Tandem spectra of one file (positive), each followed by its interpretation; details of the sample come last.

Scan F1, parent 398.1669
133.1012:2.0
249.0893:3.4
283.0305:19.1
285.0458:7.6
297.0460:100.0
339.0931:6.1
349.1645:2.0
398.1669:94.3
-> Ranked ion formulas (unconfirmed): C16H32NO6S2+ (score 0.29, explains 83%). Observed at 565 s.

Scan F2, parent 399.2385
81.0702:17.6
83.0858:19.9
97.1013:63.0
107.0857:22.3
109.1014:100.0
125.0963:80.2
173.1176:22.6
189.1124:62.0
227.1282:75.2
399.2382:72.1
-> Ion C21H35O7+, likely [M+H]+ of C21H34O7; structure open. Observed at 568 s.
Peak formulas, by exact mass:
81.0702 C6H9+
83.0858 C6H11+
97.1013 C7H13+
107.0857 C8H11+
109.1014 C8H13+
125.0963 C8H13O+
173.1176 C9H17O3+
189.1124 C9H17O4+
227.1282 C12H19O4+
399.2382 C21H35O7+ (precursor)

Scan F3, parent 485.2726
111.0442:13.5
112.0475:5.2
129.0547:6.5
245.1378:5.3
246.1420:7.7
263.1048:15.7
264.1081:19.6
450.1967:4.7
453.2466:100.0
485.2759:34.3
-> Ion C23H42NaO9+, likely [M+Na]+ of C23H42O9; structure open. A better scan would help confirm this. Observed at 569 s.
Peak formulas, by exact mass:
111.0442 C6H7O2+
129.0547 C6H9O3+
245.1378 C12H21O5+
453.2466 C22H38NaO8+ loss of CH4O
485.2759 C23H42NaO9+ (precursor)

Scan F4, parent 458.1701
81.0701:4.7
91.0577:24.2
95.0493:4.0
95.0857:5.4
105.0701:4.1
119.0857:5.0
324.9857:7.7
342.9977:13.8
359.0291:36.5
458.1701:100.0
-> Reads as siloxane background ion. A better scan would help confirm this. Observed at 572 s.

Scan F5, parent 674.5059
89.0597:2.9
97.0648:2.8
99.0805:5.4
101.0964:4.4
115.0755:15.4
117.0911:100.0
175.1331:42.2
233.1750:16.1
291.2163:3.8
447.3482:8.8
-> Likely PPG (11), CC(O)COC(C)COC(C)COC(C)COC(C)COC(C)COC(C)COC(C)COC(C)COC(C)COC(C)CO (C33H68O12, [M+NH4]+). Observed at 573 s.
Possible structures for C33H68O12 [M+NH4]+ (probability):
PPG (11), CC(O)COC(C)COC(C)COC(C)COC(C)COC(C)COC(C)COC(C)COC(C)COC(C)COC(C)CO: 0.71
other: 0.29
Peak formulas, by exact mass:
99.0805 C6H11O+
101.0964 C6H13O+
115.0755 C6H11O2+
117.0911 C6H13O2+
175.1331 C9H19O3+
233.1750 C12H25O4+

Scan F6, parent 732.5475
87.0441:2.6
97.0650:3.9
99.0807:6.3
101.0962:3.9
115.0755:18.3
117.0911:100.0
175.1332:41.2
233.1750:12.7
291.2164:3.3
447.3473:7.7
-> Likely PPG (12), CC(O)COC(C)COC(C)COC(C)COC(C)COC(C)COC(C)COC(C)COC(C)COC(C)COC(C)COC(C)CO (C36H74O13, [M+NH4]+). Observed at 591 s.
Possible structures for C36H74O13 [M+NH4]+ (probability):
PPG (12), CC(O)COC(C)COC(C)COC(C)COC(C)COC(C)COC(C)COC(C)COC(C)COC(C)COC(C)COC(C)CO: 0.89
other: 0.11
Peak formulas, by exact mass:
99.0807 C6H11O+
115.0755 C6H11O2+
117.0911 C6H13O2+
175.1332 C9H19O3+
233.1750 C12H25O4+

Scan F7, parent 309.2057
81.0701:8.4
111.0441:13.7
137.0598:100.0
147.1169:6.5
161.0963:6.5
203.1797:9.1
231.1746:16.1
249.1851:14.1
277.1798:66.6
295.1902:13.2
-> Ion C18H29O4+, likely [M+H]+ of C18H28O4; structure open. Observed at 601 s.
Peak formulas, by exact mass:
81.0701 C6H9+
111.0441 C6H7O2+
137.0598 C8H9O2+
147.1169 C11H15+
161.0963 C11H13O+
203.1797 C15H23+
231.1746 C16H23O+ loss of C2H6O3
249.1851 C16H25O2+ loss of C2H4O2
277.1798 C17H25O3+ loss of CH4O
295.1902 C17H27O4+ loss of CH2

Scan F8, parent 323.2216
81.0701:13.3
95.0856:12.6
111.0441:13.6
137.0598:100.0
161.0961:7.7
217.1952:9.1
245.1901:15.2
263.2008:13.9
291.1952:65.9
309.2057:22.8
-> Ion C19H31O4+, likely [M+H]+ of C19H30O4; structure open. Observed at 616 s.
Peak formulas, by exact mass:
81.0701 C6H9+
95.0856 C7H11+
111.0441 C6H7O2+
137.0598 C8H9O2+
161.0961 C11H13O+
217.1952 C16H25+
245.1901 C17H25O+ loss of C2H6O3
263.2008 C17H27O2+ loss of C2H4O2
291.1952 C18H27O3+ loss of CH4O
309.2057 C18H29O4+ loss of CH2

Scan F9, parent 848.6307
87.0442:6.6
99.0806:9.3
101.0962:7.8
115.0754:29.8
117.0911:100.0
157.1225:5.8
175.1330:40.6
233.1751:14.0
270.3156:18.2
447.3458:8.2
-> Likely CC(O)COC(C)COC(C)COC(C)COC(C)COC(C)COC(C)COC(C)COC(C)COC(C)COC(C)COC(C)COC(C)COC(C)CO (C42H86O15, [M+NH4]+). Observed at 620 s.
Possible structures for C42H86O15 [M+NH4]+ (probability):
CC(O)COC(C)COC(C)COC(C)COC(C)COC(C)COC(C)COC(C)COC(C)COC(C)COC(C)COC(C)COC(C)COC(C)CO: 0.78
other: 0.22
Peak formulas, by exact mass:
87.0442 C4H7O2+
99.0806 C6H11O+
101.0962 C6H13O+
115.0754 C6H11O2+
117.0911 C6H13O2+
157.1225 C9H17O2+
175.1330 C9H19O3+
233.1751 C12H25O4+
270.3156 C18H40N+

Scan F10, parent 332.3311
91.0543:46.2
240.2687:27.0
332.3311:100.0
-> Benzyl-dimethyl-tetradecylammonium, CCCCCCCCCCCCCC[N+](C)(C)Cc1ccccc1 or a close isomer (C23H42N, [M]+). Observed at 621 s.
Possible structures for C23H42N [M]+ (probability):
Benzyl-dimethyl-tetradecylammonium, CCCCCCCCCCCCCC[N+](C)(C)Cc1ccccc1: 0.97
other: 0.03
Peak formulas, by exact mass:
91.0543 C7H7+
240.2687 C16H34N+ loss of C7H8
332.3311 C23H42N+ (precursor)

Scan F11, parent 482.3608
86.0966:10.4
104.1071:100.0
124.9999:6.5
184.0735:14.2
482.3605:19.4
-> Likely the lipid LPC O-16:0 (C24H52NO6P, [M+H]+). Observed at 622 s.
Peak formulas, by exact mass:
86.0966 C5H12N+
104.1071 C5H14NO+
124.9999 C2H6O4P+
184.0735 C5H15NO4P+
482.3605 C24H53NO6P+ (precursor)

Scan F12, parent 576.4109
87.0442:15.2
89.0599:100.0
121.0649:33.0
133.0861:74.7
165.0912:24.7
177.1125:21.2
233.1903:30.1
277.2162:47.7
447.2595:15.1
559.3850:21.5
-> Tentatively Anapoe-X-114, CC(C)(C)CC(C)(C)c1ccc(OCCOCCOCCOCCOCCOCCOCCOCCO)cc1 (C30H54O9, [M+NH4]+). Observed at 623 s.
Possible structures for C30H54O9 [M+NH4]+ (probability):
Anapoe-X-114, CC(C)(C)CC(C)(C)c1ccc(OCCOCCOCCOCCOCCOCCOCCOCCO)cc1: 0.53
CCCCCCCCc1ccc(OCCOCCOCCOCCOCCOCCOCCOCCO)cc1: 0.11
other: 0.36
Peak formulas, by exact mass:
87.0442 C4H7O2+
89.0599 C4H9O2+
121.0649 C8H9O+
133.0861 C6H13O3+
165.0912 C10H13O2+
177.1125 C8H17O4+
233.1903 C16H25O+
277.2162 C18H29O2+
447.2595 C22H39O9+
559.3850 C30H55O9+ loss of NH3

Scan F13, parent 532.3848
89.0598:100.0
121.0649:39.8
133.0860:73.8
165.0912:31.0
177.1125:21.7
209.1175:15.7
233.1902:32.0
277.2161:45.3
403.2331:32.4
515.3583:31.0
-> Likely CC(C)(C)CC(C)(C)c1ccc(OCCOCCOCCOCCOCCOCCOCCO)cc1 (C28H50O8, [M+NH4]+). Observed at 624 s.
Possible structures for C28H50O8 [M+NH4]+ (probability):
CC(C)(C)CC(C)(C)c1ccc(OCCOCCOCCOCCOCCOCCOCCO)cc1: 0.78
other: 0.22
Peak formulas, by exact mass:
121.0649 C8H9O+
165.0912 C10H13O2+
209.1175 C12H17O3+
233.1902 C16H25O+ (piece *CCOc1ccc(C(C)(C)CC(C)(C)C)cc1)
277.2161 C18H29O2+ (piece *CCOCCOc1ccc(C(C)(C)CC(C)(C)C)cc1)
403.2331 C20H35O8+ (piece *c1ccc(OCCOCCOCCOCCOCCOCCOCCO)cc1)
515.3583 C28H51O8+ loss of NH3

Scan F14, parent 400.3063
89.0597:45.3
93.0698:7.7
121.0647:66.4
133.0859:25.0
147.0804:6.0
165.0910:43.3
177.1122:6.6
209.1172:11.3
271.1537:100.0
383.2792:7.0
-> Likely Triton X-45(n=4), CC(C)(C)CC(C)(C)c1ccc(OCCOCCOCCOCCO)cc1 (C22H38O5, [M+NH4]+). Observed at 625 s.
Possible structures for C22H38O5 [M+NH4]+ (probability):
Triton X-45(n=4), CC(C)(C)CC(C)(C)c1ccc(OCCOCCOCCOCCO)cc1: 0.79
other: 0.21
Peak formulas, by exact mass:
93.0698 C7H9+
121.0647 C8H9O+
147.0804 C10H11O+
165.0910 C10H13O2+
209.1172 C12H17O3+
271.1537 C14H23O5+ (piece *c1ccc(OCCOCCOCCOCCO)cc1)
383.2792 C22H39O5+ loss of NH3

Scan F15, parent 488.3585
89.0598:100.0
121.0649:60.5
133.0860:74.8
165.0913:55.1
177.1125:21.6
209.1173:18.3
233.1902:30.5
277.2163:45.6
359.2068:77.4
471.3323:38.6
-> Likely CC(C)(C)CC(C)(C)c1ccc(OCCOCCOCCOCCOCCOCCO)cc1 (C26H46O7, [M+NH4]+). Likely class: Benzene and substituted derivatives. Observed at 626 s.
Possible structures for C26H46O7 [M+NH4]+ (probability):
CC(C)(C)CC(C)(C)c1ccc(OCCOCCOCCOCCOCCOCCO)cc1: 0.76
other: 0.24
Peak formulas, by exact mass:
121.0649 C8H9O+
165.0913 C10H13O2+
209.1173 C12H17O3+
233.1902 C16H25O+ (piece *CCOc1ccc(C(C)(C)CC(C)(C)C)cc1)
359.2068 C18H31O7+ (piece *c1ccc(OCCOCCOCCOCCOCCOCCO)cc1)
471.3323 C26H47O7+ loss of NH3

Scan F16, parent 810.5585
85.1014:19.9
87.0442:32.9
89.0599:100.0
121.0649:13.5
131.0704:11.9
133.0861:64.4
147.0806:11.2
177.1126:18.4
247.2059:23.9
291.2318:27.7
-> Tentatively CCCCCCCCCc1ccc(OCCOCCOCCOCCOCCOCCOCCOCCOCCOCCOCCOCCOCCO)cc1 or a related isomer (C41H76O14, [M+NH4]+). Observed at 634 s.
Possible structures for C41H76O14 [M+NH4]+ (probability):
CCCCCCCCCc1ccc(OCCOCCOCCOCCOCCOCCOCCOCCOCCOCCOCCOCCOCCO)cc1: 0.23
CCCCCCC(C)(C)c1ccc(OCCOCCOCCOCCOCCOCCOCCOCCOCCOCCOCCOCCOCCO)cc1: 0.05
CCC(C)CCC(CC)c1ccc(OCCOCCOCCOCCOCCOCCOCCOCCOCCOCCOCCOCCOCCO)cc1: 0.05
CCCCCC(C)(CC)c1ccc(OCCOCCOCCOCCOCCOCCOCCOCCOCCOCCOCCOCCOCCO)cc1: 0.03
other: 0.64
Peak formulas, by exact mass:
85.1014 C6H13+
87.0442 C4H7O2+
89.0599 C4H9O2+
121.0649 C8H9O+
131.0704 C6H11O3+
133.0861 C6H13O3+
147.0806 C10H11O+
177.1126 C8H17O4+
247.2059 C17H27O+
291.2318 C19H31O2+

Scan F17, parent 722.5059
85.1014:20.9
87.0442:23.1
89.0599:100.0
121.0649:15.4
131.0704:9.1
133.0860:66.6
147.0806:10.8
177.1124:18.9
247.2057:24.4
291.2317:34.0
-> Tentatively CCCCCCCCCc1ccc(OCCOCCOCCOCCOCCOCCOCCOCCOCCOCCOCCO)cc1 or a related isomer (C37H68O12, [M+NH4]+). Likely class: Phenol ethers. Observed at 637 s.
Possible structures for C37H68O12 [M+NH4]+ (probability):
CCCCCCCCCc1ccc(OCCOCCOCCOCCOCCOCCOCCOCCOCCOCCOCCO)cc1: 0.34
CCCCCCC(C)(C)c1ccc(OCCOCCOCCOCCOCCOCCOCCOCCOCCOCCOCCO)cc1: 0.09
CCC(C)CCC(CC)c1ccc(OCCOCCOCCOCCOCCOCCOCCOCCOCCOCCOCCO)cc1: 0.04
other: 0.53
Peak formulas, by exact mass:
85.1014 C6H13+
87.0442 C4H7O2+
89.0599 C4H9O2+
121.0649 C8H9O+
131.0704 C6H11O3+
133.0860 C6H13O3+
147.0806 C10H11O+
177.1124 C8H17O4+
247.2057 C17H27O+
291.2317 C19H31O2+

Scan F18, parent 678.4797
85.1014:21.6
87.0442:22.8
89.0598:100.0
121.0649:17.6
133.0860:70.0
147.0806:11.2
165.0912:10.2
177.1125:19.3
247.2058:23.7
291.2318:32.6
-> Tentatively CCCCCCCCCc1ccc(OCCOCCOCCOCCOCCOCCOCCOCCOCCOCCO)cc1 or a related isomer (C35H64O11, [M+NH4]+). Likely class: Phenol ethers. Observed at 638 s.
Possible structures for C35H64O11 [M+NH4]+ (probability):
CCCCCCCCCc1ccc(OCCOCCOCCOCCOCCOCCOCCOCCOCCOCCO)cc1: 0.18
CCCCCCC(C)(C)c1ccc(OCCOCCOCCOCCOCCOCCOCCOCCOCCOCCO)cc1: 0.14
CC(C)CC(C)CC(C)c1ccc(OCCOCCOCCOCCOCCOCCOCCOCCOCCOCCO)cc1: 0.06
other: 0.62
Peak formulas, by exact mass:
85.1014 C6H13+
87.0442 C4H7O2+
89.0598 C4H9O2+
121.0649 C8H9O+
133.0860 C6H13O3+
147.0806 C10H11O+
165.0912 C10H13O2+
177.1125 C8H17O4+
247.2058 C17H27O+
291.2318 C19H31O2+

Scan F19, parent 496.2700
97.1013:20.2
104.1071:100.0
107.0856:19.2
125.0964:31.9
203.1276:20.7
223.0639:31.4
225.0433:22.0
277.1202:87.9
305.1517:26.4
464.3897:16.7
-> Fragments with one fitting formula: 125.0964 C8H13O+, 107.0856 C8H11+, 104.1071 C5H14NO+, 97.1013 C7H13+. Commonly read as 104.1071 (choline), though other structures fit. Observed at 640 s.

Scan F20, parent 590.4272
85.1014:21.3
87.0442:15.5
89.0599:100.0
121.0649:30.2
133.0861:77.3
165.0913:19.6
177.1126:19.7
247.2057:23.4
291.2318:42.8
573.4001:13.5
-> Tentatively CCCCCCCCCc1ccc(OCCOCCOCCOCCOCCOCCOCCOCCO)cc1 or a related isomer (C31H56O9, [M+NH4]+). Observed at 641 s.
Possible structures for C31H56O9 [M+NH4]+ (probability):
CCCCCCCCCc1ccc(OCCOCCOCCOCCOCCOCCOCCOCCO)cc1: 0.30
CCCCCCC(C)(C)c1ccc(OCCOCCOCCOCCOCCOCCOCCOCCO)cc1: 0.20
other: 0.50
Peak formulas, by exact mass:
85.1014 C6H13+
87.0442 C4H7O2+
121.0649 C8H9O+
165.0913 C10H13O2+
247.2057 C17H27O+
291.2318 C19H31O2+
573.4001 C31H57O9+ loss of NH3

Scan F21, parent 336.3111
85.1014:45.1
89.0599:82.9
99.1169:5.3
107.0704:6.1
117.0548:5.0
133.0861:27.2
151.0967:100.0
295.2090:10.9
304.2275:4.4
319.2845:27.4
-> [M+NH4]+ of C18H38O4; probably Triethylene Glycol Monododecyl Ether, CCCCCCCCCCCCOCCOCCOCCO or a near isomer. Observed at 641 s.
Possible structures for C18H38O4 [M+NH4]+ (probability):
Triethylene Glycol Monododecyl Ether, CCCCCCCCCCCCOCCOCCOCCO: 0.72
2-[2-[2-(10-methylundecoxy)ethoxy]ethoxy]ethanol, CC(C)CCCCCCCCCOCCOCCOCCO: 0.06
2-[2-[2-(3-methylundecoxy)ethoxy]ethoxy]ethanol, CCCCCCCCC(C)CCOCCOCCOCCO: 0.05
2-[2-[2-(9-methylundecoxy)ethoxy]ethoxy]ethanol, CCC(C)CCCCCCCCOCCOCCOCCO: 0.04
2-[2-[2-(5-methylundecoxy)ethoxy]ethoxy]ethanol, CCCCCCC(C)CCCCOCCOCCOCCO: 0.03
other: 0.10
Peak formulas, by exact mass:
85.1014 C6H13+
99.1169 C7H15+
107.0704 C4H11O3+
117.0548 C5H9O3+
151.0967 C6H15O4+
319.2845 C18H39O4+ loss of NH3

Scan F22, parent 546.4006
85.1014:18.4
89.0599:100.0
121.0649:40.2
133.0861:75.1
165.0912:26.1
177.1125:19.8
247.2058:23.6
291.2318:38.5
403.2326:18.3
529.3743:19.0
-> Tentatively CCCCCCCCCc1ccc(OCCOCCOCCOCCOCCOCCOCCO)cc1 or a related isomer (C29H52O8, [M+NH4]+). Observed at 642 s.
Possible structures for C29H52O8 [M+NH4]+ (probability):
CCCCCCCCCc1ccc(OCCOCCOCCOCCOCCOCCOCCO)cc1: 0.22
CCCCCCC(C)(C)c1ccc(OCCOCCOCCOCCOCCOCCOCCO)cc1: 0.18
other: 0.60
Peak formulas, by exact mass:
85.1014 C6H13+
121.0649 C8H9O+
165.0912 C10H13O2+
247.2058 C17H27O+
291.2318 C19H31O2+
403.2326 C20H35O8+
529.3743 C29H53O8+ loss of NH3

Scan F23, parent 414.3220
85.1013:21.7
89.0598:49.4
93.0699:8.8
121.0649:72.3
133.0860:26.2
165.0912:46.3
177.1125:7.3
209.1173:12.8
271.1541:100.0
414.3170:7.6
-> Ion C23H44NO5+, likely [M+NH4]+ of C23H40O5; structure open. Observed at 642 s.
Possible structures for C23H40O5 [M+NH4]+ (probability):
CCCCCCC(C)(C)c1ccc(OCCOCCOCCOCCO)cc1: 0.30
other: 0.70
Peak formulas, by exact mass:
85.1013 C6H13+
93.0699 C7H9+
121.0649 C8H9O+
165.0912 C10H13O2+
209.1173 C12H17O3+
271.1541 C14H23O5+
414.3170 C23H44NO5+ (precursor)

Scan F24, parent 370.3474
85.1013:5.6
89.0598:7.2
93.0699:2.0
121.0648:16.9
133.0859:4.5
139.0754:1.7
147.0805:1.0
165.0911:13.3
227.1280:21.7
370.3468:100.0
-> Fragments with one fitting formula: 165.0911 C10H13O2+, 133.0859 C6H13O3+, 121.0648 C8H9O+, 93.0699 C7H9+, 89.0598 C4H9O2+, 85.1013 C6H13+. Commonly read as 133.0859 (polyethylene glycol unit), 89.0598 (polyethylene glycol unit), though other structures fit. Observed at 643 s.

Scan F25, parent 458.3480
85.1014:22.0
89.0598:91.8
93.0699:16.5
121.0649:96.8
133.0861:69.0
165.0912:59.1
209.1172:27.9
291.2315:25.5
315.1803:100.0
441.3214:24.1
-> Tentatively CCCCCCCCCc1ccc(OCCOCCOCCOCCOCCO)cc1 or a related isomer (C25H44O6, [M+NH4]+). Observed at 644 s.
Possible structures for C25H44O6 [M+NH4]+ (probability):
CCCCCCC(C)(C)c1ccc(OCCOCCOCCOCCOCCO)cc1: 0.28
CCCCCCCCCc1ccc(OCCOCCOCCOCCOCCO)cc1: 0.14
other: 0.58
Peak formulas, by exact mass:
85.1014 C6H13+
93.0699 C7H9+
121.0649 C8H9O+
165.0912 C10H13O2+
209.1172 C12H17O3+
315.1803 C16H27O6+
441.3214 C25H45O6+ loss of NH3

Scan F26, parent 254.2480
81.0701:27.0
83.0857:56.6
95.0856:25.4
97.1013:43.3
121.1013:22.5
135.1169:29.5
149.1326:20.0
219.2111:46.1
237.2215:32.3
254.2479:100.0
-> Ion C16H32NO+, likely [M+H]+ of C16H31NO; structure open. Likely class: Fatty Acyls. Observed at 649 s.
Peak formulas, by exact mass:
81.0701 C6H9+
83.0857 C6H11+
95.0856 C7H11+
97.1013 C7H13+
121.1013 C9H13+
135.1169 C10H15+
219.2111 C16H27+ loss of H2O + NH3
237.2215 C16H29O+ loss of NH3
254.2479 C16H32NO+ (precursor)

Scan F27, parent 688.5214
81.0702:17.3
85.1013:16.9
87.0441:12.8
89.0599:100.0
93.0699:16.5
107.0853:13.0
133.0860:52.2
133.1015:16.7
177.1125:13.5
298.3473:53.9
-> Tentative composition C34H74NO12+. Likely class: Organooxygen compounds. Observed at 649 s.
Peak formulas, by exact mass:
81.0702 C6H9+
85.1013 C6H13+
87.0441 C4H7O2+
89.0599 C4H9O2+
93.0699 C7H9+
107.0853 C8H11+
133.0860 C6H13O3+
133.1015 C10H13+
177.1125 C8H17O4+
298.3473 C20H44N+

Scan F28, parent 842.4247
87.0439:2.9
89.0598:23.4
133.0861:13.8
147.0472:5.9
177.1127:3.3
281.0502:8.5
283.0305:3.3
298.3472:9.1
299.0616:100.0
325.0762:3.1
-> Reads as siloxane background ion. Observed at 650 s.

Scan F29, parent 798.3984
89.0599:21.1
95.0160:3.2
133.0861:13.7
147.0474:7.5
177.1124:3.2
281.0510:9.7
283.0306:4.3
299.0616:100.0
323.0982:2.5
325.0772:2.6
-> Reads as siloxane background ion. Observed at 650 s.

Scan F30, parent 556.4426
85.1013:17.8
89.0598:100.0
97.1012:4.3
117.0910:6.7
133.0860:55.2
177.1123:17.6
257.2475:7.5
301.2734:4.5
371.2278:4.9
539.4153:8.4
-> Tentatively Octaethylene glycol monododecyl ether, CCCCCCCCCCCCOCCOCCOCCOCCOCCOCCOCCOCCO or a related isomer (C28H58O9, [M+NH4]+). Likely class: Organooxygen compounds. Observed at 651 s.
Possible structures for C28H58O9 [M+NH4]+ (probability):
Octaethylene glycol monododecyl ether, CCCCCCCCCCCCOCCOCCOCCOCCOCCOCCOCCOCCO: 0.58
other: 0.42
Peak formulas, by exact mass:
85.1013 C6H13+
89.0598 C4H9O2+
97.1012 C7H13+
117.0910 C6H13O2+
133.0860 C6H13O3+
177.1123 C8H17O4+
257.2475 C16H33O2+
301.2734 C18H37O3+
371.2278 C16H35O9+
539.4153 C28H59O9+ loss of NH3

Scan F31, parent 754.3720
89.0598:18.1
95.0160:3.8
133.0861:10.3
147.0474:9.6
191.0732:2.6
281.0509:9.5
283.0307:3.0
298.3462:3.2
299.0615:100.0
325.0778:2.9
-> Reads as siloxane background ion. Observed at 651 s.

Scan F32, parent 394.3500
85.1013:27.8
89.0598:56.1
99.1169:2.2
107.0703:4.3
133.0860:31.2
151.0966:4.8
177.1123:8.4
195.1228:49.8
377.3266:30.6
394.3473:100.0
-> Fragments with one fitting formula: 151.0966 C6H15O4+, 133.0860 C6H13O3+, 107.0703 C4H11O3+, 89.0598 C4H9O2+, 85.1013 C6H13+. Commonly read as 133.0860 (polyethylene glycol unit), 89.0598 (polyethylene glycol unit), though other structures fit. Observed at 652 s.

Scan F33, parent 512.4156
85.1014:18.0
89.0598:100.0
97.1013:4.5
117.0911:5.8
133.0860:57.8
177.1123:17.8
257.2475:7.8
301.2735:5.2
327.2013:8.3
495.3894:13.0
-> [M+NH4]+ of C26H54O8; probably Dodecylheptaglycol, CCCCCCCCCCCCOCCOCCOCCOCCOCCOCCOCCO or a near isomer. Observed at 652 s.
Possible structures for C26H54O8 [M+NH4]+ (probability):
Dodecylheptaglycol, CCCCCCCCCCCCOCCOCCOCCOCCOCCOCCOCCO: 0.70
other: 0.30
Peak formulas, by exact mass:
85.1014 C6H13+
89.0598 C4H9O2+
97.1013 C7H13+
117.0911 C6H13O2+
133.0860 C6H13O3+
177.1123 C8H17O4+
257.2475 C16H33O2+
327.2013 C14H31O8+
495.3894 C26H55O8+ loss of NH3

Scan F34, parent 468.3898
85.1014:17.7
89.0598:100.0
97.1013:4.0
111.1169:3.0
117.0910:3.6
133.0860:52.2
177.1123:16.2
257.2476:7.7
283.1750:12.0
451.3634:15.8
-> Ion C24H54NO7+, likely [M+NH4]+ of C24H50O7; structure open. Observed at 652 s.
Possible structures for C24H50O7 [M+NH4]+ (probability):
Hexaethylene glycol monododecyl ether, CCCCCCCCCCCCOCCOCCOCCOCCOCCOCCO: 0.38
CCCCCCCCCCC(C)OCCOCCOCCOCCOCCOCCO (in silico): 0.05
other: 0.57
Peak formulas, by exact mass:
85.1014 C6H13+
97.1013 C7H13+
257.2476 C16H33O2+
283.1750 C12H27O7+
451.3634 C24H51O7+ loss of NH3

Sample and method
Source given for the study: environmental samples
MS platform: Q Exactive
Setting: coral reef, Moorea
Material: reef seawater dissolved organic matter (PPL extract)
Extract: solid-phase extraction (PPL)
Dataset: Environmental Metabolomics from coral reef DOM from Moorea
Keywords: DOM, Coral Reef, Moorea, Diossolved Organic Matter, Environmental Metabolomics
